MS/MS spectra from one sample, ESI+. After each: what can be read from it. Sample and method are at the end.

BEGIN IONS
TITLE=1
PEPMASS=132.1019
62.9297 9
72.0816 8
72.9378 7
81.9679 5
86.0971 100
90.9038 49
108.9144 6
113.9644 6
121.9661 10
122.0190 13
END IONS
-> [M+H]+ of C6H13NO2; a weak lead is Leucine, CC(C)CC(N)C(=O)O or something close to it. Likely class: Carboxylic acids and derivatives. (p = 0.56). It comes off at 750 s.
Assigned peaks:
- m/z 86.0971 C5H12N+ (CH2O2 lost)
- m/z 72.0816 C4H10N+ (C2H4O2 lost)
Chance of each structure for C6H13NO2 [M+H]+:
- Leucine, CC(C)CC(N)C(=O)O: 56%
- Isoleucine, CCC(C)C(N)C(=O)O: 10%
- none of these: 34%

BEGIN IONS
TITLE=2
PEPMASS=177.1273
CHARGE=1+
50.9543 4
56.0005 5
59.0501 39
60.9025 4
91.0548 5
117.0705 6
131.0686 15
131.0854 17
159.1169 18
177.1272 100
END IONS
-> C12H17O+; most likely C12H16O as [M+H]+. No structure assigned. (p = 0.80). It comes off at 821 s.
Assigned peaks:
- m/z 177.1272 C12H17O+ (precursor)
- m/z 159.1169 C12H15+ (H2O lost)
- m/z 131.0854 C10H11+ (C2H6O lost)
- m/z 117.0705 C9H9+ (C3H8O lost)
- m/z 91.0548 C7H7+ (C5H10O lost)
- m/z 59.0501 C3H7O+

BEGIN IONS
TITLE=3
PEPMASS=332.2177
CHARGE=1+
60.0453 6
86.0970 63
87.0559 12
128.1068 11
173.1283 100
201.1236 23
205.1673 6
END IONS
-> [M+H]+ of C15H29N3O5; a weak lead is Ser-Ile-Leu, CCC(C)C(NC(=O)C(N)CO)C(=O)NC(CC(C)C)C(=O)O or something close to it. Likely class: Carboxylic acids and derivatives. (p = 0.51). It comes off at 600 s.
Assigned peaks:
- m/z 201.1236 C9H17N2O3+
- m/z 173.1283 C8H17N2O2+
- m/z 128.1068 C7H14NO+
- m/z 87.0559 C3H7N2O+
- m/z 86.0970 C5H12N+
- m/z 60.0453 C2H6NO+
Chance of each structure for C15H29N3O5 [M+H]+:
- Ser-Ile-Ile, CCC(C)C(NC(=O)C(NC(=O)C(N)CO)C(C)CC)C(=O)O: 16%
- Ser-Ile-Leu, CCC(C)C(NC(=O)C(N)CO)C(=O)NC(CC(C)C)C(=O)O: 10%
- Ser-Leu-Leu, CC(C)CC(NC(=O)C(CC(C)C)NC(=O)C(N)CO)C(=O)O: 4%
- Ser-Leu-Ile, CCC(C)C(NC(=O)C(CC(C)C)NC(=O)C(N)CO)C(=O)O: 4%
- none of these: 66%

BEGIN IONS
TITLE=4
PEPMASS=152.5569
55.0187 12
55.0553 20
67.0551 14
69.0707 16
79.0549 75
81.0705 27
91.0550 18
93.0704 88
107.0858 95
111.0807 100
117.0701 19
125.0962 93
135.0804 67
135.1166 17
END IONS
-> No formula scored well. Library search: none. It comes off at 787 s.

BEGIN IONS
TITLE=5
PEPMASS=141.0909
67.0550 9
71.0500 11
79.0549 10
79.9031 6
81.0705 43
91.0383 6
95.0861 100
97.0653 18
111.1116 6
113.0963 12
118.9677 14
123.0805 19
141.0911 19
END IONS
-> Composition C8H13O2+; not identified further. This scan alone may not settle the call. (p = 0.98). It comes off at 576 s.
Assigned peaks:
- m/z 141.0911 C8H13O2+ (precursor)
- m/z 123.0805 C8H11O+ (H2O lost)
- m/z 113.0963 C7H13O+ (CO lost)
- m/z 97.0653 C6H9O+ (C2H4O lost)
- m/z 95.0861 C7H11+ (CH2O2 lost)
- m/z 81.0705 C6H9+ (C2H4O2 lost)
- m/z 79.0549 C6H7+ (C2H6O2 lost)
- m/z 71.0500 C4H7O+ (C4H6O lost)
- m/z 67.0550 C5H7+ (C3H6O2 lost)

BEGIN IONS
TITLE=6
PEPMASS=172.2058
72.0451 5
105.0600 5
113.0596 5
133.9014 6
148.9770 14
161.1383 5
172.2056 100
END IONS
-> Tentative composition C11H26N+. It comes off at 913 s.

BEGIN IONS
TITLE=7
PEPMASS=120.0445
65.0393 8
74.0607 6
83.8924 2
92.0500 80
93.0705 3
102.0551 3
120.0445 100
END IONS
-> [M+H-H2O]+ of C7H7NO2, probably 2-Aminobenzoic acid, Nc1ccccc1C(=O)O. (p = 0.77). It comes off at 596 s.
Assigned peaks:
- m/z 120.0445 C7H6NO+ (precursor)
- m/z 92.0500 C6H6N+ (CO lost)
- m/z 65.0393 C5H5+ (C2HNO lost)
Chance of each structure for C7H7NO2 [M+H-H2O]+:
- 2-Aminobenzoic acid, Nc1ccccc1C(=O)O: 77%
- none of these: 23%

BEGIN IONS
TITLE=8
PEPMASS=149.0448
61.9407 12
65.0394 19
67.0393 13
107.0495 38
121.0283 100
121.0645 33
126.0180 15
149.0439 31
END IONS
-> Tentative composition C6H13S2+. This scan alone may not settle the call. It comes off at 720 s.

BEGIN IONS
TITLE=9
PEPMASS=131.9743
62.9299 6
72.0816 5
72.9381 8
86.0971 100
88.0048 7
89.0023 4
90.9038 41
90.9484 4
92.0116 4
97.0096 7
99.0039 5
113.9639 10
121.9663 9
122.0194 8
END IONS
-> Mass differences fit H2O to 113.9639. No formula scored well. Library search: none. It comes off at 540 s.

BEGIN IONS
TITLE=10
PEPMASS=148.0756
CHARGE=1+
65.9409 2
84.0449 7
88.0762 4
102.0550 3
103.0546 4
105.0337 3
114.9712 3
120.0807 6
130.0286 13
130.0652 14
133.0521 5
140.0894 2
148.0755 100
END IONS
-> [M+H]+ of C9H9NO; a weak lead is 3-methyl-2-oxindole, CC1C(O)=Nc2ccccc21 or something close to it. (p = 0.68). It comes off at 832 s.
Assigned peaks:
- m/z 148.0755 C9H10NO+ (precursor)
- m/z 133.0521 C8H7NO+•
- m/z 130.0652 C9H8N+ (H2O lost)
- m/z 120.0807 C8H10N+ (CO lost)
- m/z 105.0337 C7H5O+ (C2H5N lost)
- m/z 103.0546 C8H7+ (CH3NO lost)
- m/z 84.0449 C4H6NO+ (C5H4 lost)
Chance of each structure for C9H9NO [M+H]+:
- 3-methyl-2-oxindole, CC1C(O)=Nc2ccccc21: 30%
- none of these: 70%

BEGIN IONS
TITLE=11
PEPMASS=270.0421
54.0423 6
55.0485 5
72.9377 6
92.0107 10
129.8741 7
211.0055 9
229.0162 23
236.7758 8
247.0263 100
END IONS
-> Likely metal adduct ion. (p = 0.51). It comes off at 625 s.

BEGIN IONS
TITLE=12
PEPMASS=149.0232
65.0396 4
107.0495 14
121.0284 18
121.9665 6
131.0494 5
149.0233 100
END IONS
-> Composition C8H5O3+; not identified further. It comes off at 578 s.

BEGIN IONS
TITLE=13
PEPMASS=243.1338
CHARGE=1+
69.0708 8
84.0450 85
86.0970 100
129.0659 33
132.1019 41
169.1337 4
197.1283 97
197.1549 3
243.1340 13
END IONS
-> C11H19N2O4+; most likely C11H18N2O4 as [M+H]+. No structure assigned. Likely class: Carboxylic acids and derivatives. (p = 0.83). It comes off at 496 s.
Assigned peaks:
- m/z 243.1340 C11H19N2O4+ (precursor)
- m/z 197.1283 C10H17N2O2+ (CH2O2 lost)
- m/z 132.1019 C6H14NO2+
- m/z 129.0659 C5H9N2O2+
- m/z 86.0970 C5H12N+
- m/z 84.0450 C4H6NO+
- m/z 69.0708 C5H9+
Chance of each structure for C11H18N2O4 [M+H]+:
- 3-(5-butan-2-yl-3,6-dioxopiperazin-2-yl)propanoic acid, CCC(C)C1NC(=O)C(CCC(=O)O)NC1=O: 4%
- PyroglutamylIsoleucine, CCC(C)C(NC(=O)C1CCC(=O)N1)C(=O)O: 4%
- Pyroglutamylleucine, CC(C)CC(NC(=O)C1CCC(=O)N1)C(=O)O: 4%
- none of these: 88%

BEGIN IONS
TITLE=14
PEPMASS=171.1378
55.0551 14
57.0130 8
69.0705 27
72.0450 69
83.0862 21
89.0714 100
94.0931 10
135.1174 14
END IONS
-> C10H19O2+; most likely C10H18O2 as [M+H]+. No structure assigned. It comes off at 553 s.

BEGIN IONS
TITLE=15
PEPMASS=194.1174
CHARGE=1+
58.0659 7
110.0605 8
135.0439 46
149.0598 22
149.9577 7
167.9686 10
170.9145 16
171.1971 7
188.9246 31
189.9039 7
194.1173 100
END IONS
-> Tentatively (4-carboxyphenyl)methyl-trimethylazanium, C[N+](C)(C)Cc1ccc(C(=O)O)cc1 (C11H16NO2, [M]+). (p = 0.63). It comes off at 846 s.
Assigned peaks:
- m/z 194.1173 C11H16NO2+ (precursor)
- m/z 149.0598 C9H9O2+ (C2H7N lost)
- m/z 135.0439 C8H7O2+ (C3H9N lost)
- m/z 110.0605 C6H8NO+ (C5H8O lost)
- m/z 58.0659 C3H8N+
Chance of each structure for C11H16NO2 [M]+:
- (4-carboxyphenyl)methyl-trimethylazanium, C[N+](C)(C)Cc1ccc(C(=O)O)cc1: 63%
- (3-carboxyphenyl)methyl-trimethylazanium, C[N+](C)(C)Cc1cccc(C(=O)O)c1: 3%
- none of these: 34%

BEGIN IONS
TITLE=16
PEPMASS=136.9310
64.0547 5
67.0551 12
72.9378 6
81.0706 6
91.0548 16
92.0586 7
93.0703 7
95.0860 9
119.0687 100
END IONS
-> No formula scored well. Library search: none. It comes off at 904 s.

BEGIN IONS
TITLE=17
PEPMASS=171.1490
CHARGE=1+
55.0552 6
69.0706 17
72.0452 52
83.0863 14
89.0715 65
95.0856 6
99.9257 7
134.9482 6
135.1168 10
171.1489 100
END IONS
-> Tentatively 3-Cyclohexyl-1,1-dimethylurea, CN(C)C(=O)NC1CCCCC1 (C9H18N2O, [M+H]+). (p = 0.60). It comes off at 825 s.
Assigned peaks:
- m/z 171.1489 C9H19N2O+ (precursor)
- m/z 95.0856 C7H11+ (C2H8N2O lost)
- m/z 89.0715 C3H9N2O+ (C6H10 lost)
- m/z 83.0863 C6H11+ (C3H8N2O lost)
- m/z 72.0452 C3H6NO+ (C6H13N lost)
- m/z 69.0706 C5H9+
- m/z 55.0552 C4H7+
Chance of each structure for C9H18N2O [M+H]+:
- 3-Cyclohexyl-1,1-dimethylurea, CN(C)C(=O)NC1CCCCC1: 60%
- none of these: 40%

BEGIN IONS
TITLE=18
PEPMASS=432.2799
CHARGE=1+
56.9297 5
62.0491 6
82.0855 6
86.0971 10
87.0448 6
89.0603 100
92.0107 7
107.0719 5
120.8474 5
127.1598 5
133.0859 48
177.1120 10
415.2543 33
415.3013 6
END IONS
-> [M+NH4]+ of C18H38O10, probably Nonaethylene glycol, OCCOCCOCCOCCOCCOCCOCCOCCOCCO. Likely class: Organooxygen compounds. (p = 0.85). It comes off at 547 s.
Assigned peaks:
- m/z 415.2543 C18H39O10+ (NH3 lost)
- m/z 177.1120 C8H17O4+
- m/z 133.0859 C6H13O3+
- m/z 89.0603 C4H9O2+
- m/z 87.0448 C4H7O2+
Chance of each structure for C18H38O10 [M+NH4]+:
- Nonaethylene glycol, OCCOCCOCCOCCOCCOCCOCCOCCOCCO: 85%
- none of these: 15%

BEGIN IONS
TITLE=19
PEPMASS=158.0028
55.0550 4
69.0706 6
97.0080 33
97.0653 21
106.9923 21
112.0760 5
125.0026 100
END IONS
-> No formula scored well. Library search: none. It comes off at 511 s.

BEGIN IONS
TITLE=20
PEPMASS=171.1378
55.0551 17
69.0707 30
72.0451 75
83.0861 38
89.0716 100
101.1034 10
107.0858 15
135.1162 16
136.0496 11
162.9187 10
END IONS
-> C10H19O2+; most likely C10H18O2 as [M+H]+. No structure assigned. It comes off at 594 s.

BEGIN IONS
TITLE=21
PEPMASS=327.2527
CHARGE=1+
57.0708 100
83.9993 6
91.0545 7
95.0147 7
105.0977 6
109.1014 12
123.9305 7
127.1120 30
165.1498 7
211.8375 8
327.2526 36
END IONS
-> Tentative composition C19H35O4+. It comes off at 791 s.
Assigned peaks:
- m/z 327.2526 C19H35O4+ (precursor)
- m/z 127.1120 C8H15O+
- m/z 109.1014 C8H13+
- m/z 91.0545 C7H7+
- m/z 57.0708 C4H9+

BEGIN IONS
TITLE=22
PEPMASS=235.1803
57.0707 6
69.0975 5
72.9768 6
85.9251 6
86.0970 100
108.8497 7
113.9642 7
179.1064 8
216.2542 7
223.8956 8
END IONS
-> C14H23N2O+; most likely C14H22N2O as [M+H]+. No structure assigned. Likely class: Benzene and substituted derivatives. (p = 0.82). It comes off at 545 s.
Assigned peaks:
- m/z 86.0970 C5H12N+
- m/z 57.0707 C4H9+

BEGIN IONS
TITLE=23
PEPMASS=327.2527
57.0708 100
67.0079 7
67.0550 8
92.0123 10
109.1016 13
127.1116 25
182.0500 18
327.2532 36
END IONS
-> Tentative composition C19H35O4+. It comes off at 496 s.
Assigned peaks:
- m/z 327.2532 C19H35O4+ (precursor)
- m/z 127.1116 C8H15O+
- m/z 109.1016 C8H13+
- m/z 67.0550 C5H7+
- m/z 57.0708 C4H9+

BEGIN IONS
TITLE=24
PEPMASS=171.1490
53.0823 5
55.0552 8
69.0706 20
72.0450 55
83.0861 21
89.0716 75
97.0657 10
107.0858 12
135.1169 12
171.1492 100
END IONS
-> Tentatively 3-Cyclohexyl-1,1-dimethylurea, CN(C)C(=O)NC1CCCCC1 (C9H18N2O, [M+H]+). (p = 0.60). It comes off at 509 s.
Assigned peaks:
- m/z 171.1492 C9H19N2O+ (precursor)
- m/z 107.0858 C8H11+ (CH8N2O lost)
- m/z 97.0657 C6H9O+ (C3H10N2 lost)
- m/z 89.0716 C3H9N2O+ (C6H10 lost)
- m/z 83.0861 C6H11+ (C3H8N2O lost)
- m/z 72.0450 C3H6NO+ (C6H13N lost)
- m/z 69.0706 C5H9+
- m/z 55.0552 C4H7+
Chance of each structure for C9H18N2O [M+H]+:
- 3-Cyclohexyl-1,1-dimethylurea, CN(C)C(=O)NC1CCCCC1: 60%
- none of these: 40%

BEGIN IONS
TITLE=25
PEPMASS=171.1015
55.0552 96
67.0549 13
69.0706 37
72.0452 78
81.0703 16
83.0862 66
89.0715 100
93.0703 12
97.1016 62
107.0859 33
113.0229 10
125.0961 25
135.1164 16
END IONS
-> Composition C9H15O3+; not identified further. (p = 0.94). It comes off at 794 s.
Assigned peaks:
- m/z 125.0961 C8H13O+ (CH2O2 lost)
- m/z 113.0229 C5H5O3+ (C4H10 lost)
- m/z 107.0859 C8H11+ (CH2O2 + H2O lost)
- m/z 97.1016 C7H13+ (C2H2O3 lost)
- m/z 93.0703 C7H9+ (C2H6O3 lost)
- m/z 83.0862 C6H11+ (C3H4O3 lost)
- m/z 81.0703 C6H9+ (C3H6O3 lost)
- m/z 69.0706 C5H9+
- m/z 67.0549 C5H7+
- m/z 55.0552 C4H7+
Chance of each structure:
- Azelaic acid, O=C(O)CCCCCCCC(=O)O as [M+H-H2O]+: 21%
- 4-hydroxybut-2-enyl 3-methylbut-2-enoate, CC(C)=CC(=O)OCC=CCO as [M+H]+: 7%
- none of these: 72%

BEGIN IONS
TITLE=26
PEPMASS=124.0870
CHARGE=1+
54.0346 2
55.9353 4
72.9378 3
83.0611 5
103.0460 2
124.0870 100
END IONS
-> Tentative composition C6H10N3+. This scan alone may not settle the call. It comes off at 928 s.

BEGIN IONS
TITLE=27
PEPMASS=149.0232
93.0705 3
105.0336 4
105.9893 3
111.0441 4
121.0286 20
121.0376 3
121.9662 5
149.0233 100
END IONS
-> Composition C8H5O3+; not identified further. This scan alone may not settle the call. (p = 0.98). It comes off at 928 s.
Assigned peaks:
- m/z 149.0233 C8H5O3+ (precursor)
- m/z 121.0286 C7H5O2+ (CO lost)
- m/z 105.0336 C7H5O+ (CO2 lost)

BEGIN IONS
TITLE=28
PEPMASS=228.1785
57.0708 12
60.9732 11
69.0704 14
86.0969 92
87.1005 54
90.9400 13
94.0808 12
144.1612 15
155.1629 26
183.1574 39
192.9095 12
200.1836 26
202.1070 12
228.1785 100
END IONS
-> Composition C12H23N2O2+; not identified further. What was isolated is the M+1 isotope of that ion. It comes off at 873 s.

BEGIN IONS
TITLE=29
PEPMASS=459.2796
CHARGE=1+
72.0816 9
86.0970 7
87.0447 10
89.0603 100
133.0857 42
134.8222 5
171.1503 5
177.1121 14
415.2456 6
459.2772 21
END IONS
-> [M+H]+ of C20H42O11, probably decaethylene glycol, OCCOCCOCCOCCOCCOCCOCCOCCOCCOCCO. Likely class: Organooxygen compounds. (p = 0.90). It comes off at 591 s.
Assigned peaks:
- m/z 459.2772 C20H43O11+ (precursor)
- m/z 177.1121 C8H17O4+
- m/z 133.0857 C6H13O3+
- m/z 89.0603 C4H9O2+
- m/z 87.0447 C4H7O2+
Chance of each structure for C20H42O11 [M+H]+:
- decaethylene glycol, OCCOCCOCCOCCOCCOCCOCCOCCOCCOCCO: 90%
- none of these: 10%

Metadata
MS platform: Q Exactive
Sample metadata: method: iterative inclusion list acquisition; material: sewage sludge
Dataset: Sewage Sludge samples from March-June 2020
